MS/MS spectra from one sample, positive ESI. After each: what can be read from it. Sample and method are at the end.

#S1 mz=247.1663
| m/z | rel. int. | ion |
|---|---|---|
| 124.0870 | 100 | C6H10N3+ (loss of C6H9N3) |
| 247.1670 | 27 | C12H19N6+ precursor |
| 125.0903 | 11 |  |
| 80.9474 | 10 |  |
| 222.9801 | 5 |  |
| 137.9626 | 4 |  |
| 148.0820 | 4 |  |
| 149.0689 | 4 |  |
| 188.0793 | 4 |  |
| 230.1570 | 3 |  |
| 176.9692 | 3 |  |
| 204.1494 | 3 |  |
| 216.1246 | 3 |  |
| 177.9810 | 3 |  |
| 159.0154 | 3 |  |
| 204.9938 | 3 |  |
Result: Ion formula probably C12H19N6+. This scan alone may not settle the call. Confidence 0.90. RT = 861 s

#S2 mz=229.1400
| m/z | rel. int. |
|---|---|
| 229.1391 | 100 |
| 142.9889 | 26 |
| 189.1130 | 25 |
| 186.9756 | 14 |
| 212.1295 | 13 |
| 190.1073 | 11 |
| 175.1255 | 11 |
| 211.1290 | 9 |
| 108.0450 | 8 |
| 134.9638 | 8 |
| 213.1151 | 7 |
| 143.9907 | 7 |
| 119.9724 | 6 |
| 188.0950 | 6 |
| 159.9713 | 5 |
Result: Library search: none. No formula scored well. Precursor loses H2O to 211.1290. RT = 865 s

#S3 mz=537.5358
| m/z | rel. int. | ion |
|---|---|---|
| 282.2794 | 100 | C18H36NO+ |
| 537.5352 | 54 | C34H69N2O2+ precursor |
| 299.3055 | 20 | C18H39N2O+ |
| 283.2834 | 19 |  |
| 281.2939 | 11 | C18H37N2+ |
| 300.3087 | 7 |  |
| 284.2869 | 3 |  |
| 310.3130 | 3 |  |
Result: Tentatively N-[2-(hexadecanoylamino)ethyl]hexadecanamide, CCCCCCCCCCCCCCCC(=O)NCCNC(=O)CCCCCCCCCCCCCCC or a related isomer (C34H68N2O2, [M+H]+). Likely class: Fatty Acyls. Confidence 0.68. RT = 866 s.
Candidates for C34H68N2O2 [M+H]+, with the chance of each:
0.68 N-[2-(hexadecanoylamino)ethyl]hexadecanamide, CCCCCCCCCCCCCCCC(=O)NCCNC(=O)CCCCCCCCCCCCCCC
0.32 something else

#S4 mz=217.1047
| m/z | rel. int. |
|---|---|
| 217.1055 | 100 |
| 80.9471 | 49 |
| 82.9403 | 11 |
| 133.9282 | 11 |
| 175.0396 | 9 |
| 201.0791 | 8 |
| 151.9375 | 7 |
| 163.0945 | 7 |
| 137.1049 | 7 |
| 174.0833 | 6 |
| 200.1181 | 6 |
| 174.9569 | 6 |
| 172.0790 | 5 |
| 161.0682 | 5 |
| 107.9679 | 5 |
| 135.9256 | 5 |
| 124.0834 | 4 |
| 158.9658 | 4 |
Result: Reads as inorganic or metal-containing ion. This scan alone may not settle the call. Confidence 0.78. RT = 872 s

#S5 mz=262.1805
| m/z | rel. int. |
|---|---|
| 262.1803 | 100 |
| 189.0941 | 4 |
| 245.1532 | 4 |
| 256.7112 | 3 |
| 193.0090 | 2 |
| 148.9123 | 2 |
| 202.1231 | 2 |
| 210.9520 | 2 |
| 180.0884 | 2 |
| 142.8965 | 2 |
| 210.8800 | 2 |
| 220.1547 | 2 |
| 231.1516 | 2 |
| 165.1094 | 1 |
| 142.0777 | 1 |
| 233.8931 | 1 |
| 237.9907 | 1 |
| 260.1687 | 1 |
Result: Ion formula probably C16H24NO2+. This scan alone may not settle the call. RT = 873 s

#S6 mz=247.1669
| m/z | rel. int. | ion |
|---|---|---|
| 124.0870 | 100 | C6H10N3+ (loss of C6H9N3) |
| 165.1162 | 16 |  |
| 247.1693 | 15 | C12H19N6+ precursor |
| 80.9481 | 12 |  |
| 201.9953 | 10 |  |
| 207.0201 | 9 |  |
| 125.0914 | 9 |  |
| 135.9748 | 6 |  |
| 137.9870 | 6 |  |
| 188.1188 | 6 | C11H14N3+ (loss of CH5N3) |
| 149.0869 | 5 |  |
| 228.2348 | 4 |  |
| 163.9637 | 3 |  |
Result: The ion is C12H19N6+. This scan alone may not settle the call. Confidence 0.93. RT = 863 s

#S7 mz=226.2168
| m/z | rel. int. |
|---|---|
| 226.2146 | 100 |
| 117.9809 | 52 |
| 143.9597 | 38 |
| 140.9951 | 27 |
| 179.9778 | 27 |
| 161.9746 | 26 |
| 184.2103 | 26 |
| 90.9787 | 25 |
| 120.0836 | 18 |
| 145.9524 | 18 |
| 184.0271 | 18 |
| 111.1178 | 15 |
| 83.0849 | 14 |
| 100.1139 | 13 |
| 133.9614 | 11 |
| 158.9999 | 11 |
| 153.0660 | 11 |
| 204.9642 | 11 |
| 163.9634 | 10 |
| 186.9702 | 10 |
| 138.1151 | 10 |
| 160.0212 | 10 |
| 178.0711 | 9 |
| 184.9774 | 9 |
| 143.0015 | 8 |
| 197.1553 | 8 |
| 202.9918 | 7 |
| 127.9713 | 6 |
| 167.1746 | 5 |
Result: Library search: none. No formula scored well. RT = 864 s

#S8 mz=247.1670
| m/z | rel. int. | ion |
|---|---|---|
| 124.0858 | 100 | C6H10N3+ (loss of C6H9N3) |
| 247.1665 | 14 | C12H19N6+ precursor |
| 125.0879 | 11 |  |
| 206.1403 | 7 | C10H16N5+ (loss of C2H3N) |
| 186.1124 | 6 |  |
| 101.0332 | 5 |  |
| 193.9947 | 4 |  |
| 135.9669 | 4 |  |
| 96.0164 | 3 |  |
| 145.9633 | 3 |  |
| 149.0900 | 3 |  |
| 189.0756 | 3 |  |
| 245.2926 | 3 |  |
| 203.1777 | 3 |  |
| 163.9638 | 2 |  |
| 165.9586 | 2 |  |
Result: Ion formula probably C12H19N6+. This scan alone may not settle the call. Confidence 0.90. RT = 864 s

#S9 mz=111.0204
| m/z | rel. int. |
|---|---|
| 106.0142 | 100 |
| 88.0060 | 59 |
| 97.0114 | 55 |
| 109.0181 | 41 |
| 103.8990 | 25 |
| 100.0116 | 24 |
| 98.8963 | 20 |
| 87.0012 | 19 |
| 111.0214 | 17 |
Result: Ion formula probably C2H8O3P+. This scan alone may not settle the call. Much of the strong signal is not assigned to this ion. RT = 871 s

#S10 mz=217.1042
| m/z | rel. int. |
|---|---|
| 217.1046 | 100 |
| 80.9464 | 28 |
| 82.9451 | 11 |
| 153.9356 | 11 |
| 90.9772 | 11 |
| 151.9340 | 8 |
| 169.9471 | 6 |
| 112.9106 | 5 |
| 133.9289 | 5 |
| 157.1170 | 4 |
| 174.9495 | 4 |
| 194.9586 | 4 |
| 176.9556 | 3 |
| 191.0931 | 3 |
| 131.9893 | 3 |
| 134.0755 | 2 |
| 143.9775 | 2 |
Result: Reads as inorganic or metal-containing ion. This scan alone may not settle the call. Confidence 0.78. RT = 862 s

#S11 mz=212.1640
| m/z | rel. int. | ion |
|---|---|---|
| 130.0861 | 100 | C6H12NO2+ (loss of C6H10) |
| 212.1638 | 94 | C12H22NO2+ precursor |
| 170.1912 | 34 |  |
| 131.0876 | 12 |  |
| 83.0869 | 8 |  |
| 88.0407 | 5 |  |
| 195.0872 | 4 |  |
| 149.9389 | 4 |  |
| 132.0672 | 4 |  |
| 153.1590 | 4 |  |
| 179.0989 | 3 |  |
| 182.9961 | 3 |  |
| 139.1068 | 3 |  |
| 111.1167 | 2 |  |
| 170.9903 | 2 |  |
| 82.9461 | 2 |  |
Result: The ion is C12H22NO2+. This scan alone may not settle the call. Confidence 0.96. RT = 873 s.
Candidates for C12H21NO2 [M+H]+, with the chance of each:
0.22 1-cyclohexylpiperidine-2-carboxylic acid, O=C(O)C1CCCCN1C1CCCCC1
0.18 1-(cyclohexylamino)cyclopentane-1-carboxylic acid, O=C(O)C1(NC2CCCCC2)CCCC1
0.04 cyclohexyl piperidine-2-carboxylate, O=C(OC1CCCCC1)C1CCCCN1
0.56 something else

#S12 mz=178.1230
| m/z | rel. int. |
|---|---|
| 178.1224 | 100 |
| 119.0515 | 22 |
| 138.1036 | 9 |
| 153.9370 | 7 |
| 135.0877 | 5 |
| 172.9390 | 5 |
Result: The ion is C11H16NO+. This scan alone may not settle the call. RT = 862 s

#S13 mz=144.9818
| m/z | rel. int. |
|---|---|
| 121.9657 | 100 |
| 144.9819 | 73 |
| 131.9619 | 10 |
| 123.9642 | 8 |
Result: Reads as inorganic or metal-containing ion. Confidence 0.80. RT = 868 s

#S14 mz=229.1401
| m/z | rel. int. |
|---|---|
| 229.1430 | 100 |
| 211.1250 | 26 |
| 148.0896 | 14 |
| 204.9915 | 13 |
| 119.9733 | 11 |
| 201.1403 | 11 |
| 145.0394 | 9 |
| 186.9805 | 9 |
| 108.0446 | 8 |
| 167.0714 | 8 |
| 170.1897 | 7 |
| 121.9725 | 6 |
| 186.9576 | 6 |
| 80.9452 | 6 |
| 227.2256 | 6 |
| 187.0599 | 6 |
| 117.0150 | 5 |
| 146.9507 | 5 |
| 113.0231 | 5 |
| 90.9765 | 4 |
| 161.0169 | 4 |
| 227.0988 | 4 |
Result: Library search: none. No formula scored well. RT = 872 s

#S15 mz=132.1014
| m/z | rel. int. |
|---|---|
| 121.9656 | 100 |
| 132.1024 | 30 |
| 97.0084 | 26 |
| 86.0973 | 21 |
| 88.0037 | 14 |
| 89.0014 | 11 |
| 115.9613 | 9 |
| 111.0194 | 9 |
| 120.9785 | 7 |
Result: C6H14NO2+; most likely C6H13NO2 as [M+H]+. No structure assigned. Much of the strong signal is not assigned to this ion. RT = 865 s

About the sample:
Acquired on: maXis
Sample: run type: pooled QC
Data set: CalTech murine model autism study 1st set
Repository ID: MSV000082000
